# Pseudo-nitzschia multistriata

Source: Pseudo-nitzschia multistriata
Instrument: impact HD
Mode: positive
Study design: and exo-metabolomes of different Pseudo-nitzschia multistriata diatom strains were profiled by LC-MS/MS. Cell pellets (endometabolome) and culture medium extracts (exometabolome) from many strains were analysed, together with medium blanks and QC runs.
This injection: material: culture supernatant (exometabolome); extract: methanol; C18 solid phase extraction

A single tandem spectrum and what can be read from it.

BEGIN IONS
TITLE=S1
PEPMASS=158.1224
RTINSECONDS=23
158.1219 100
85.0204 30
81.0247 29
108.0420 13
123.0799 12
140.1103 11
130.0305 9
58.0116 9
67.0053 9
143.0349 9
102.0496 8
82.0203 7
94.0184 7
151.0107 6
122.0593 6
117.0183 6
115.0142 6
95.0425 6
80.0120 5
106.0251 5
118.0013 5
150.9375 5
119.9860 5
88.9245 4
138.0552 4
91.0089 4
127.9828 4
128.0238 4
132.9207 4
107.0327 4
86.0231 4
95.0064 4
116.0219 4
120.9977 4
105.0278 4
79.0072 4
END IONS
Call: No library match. No confident formula.
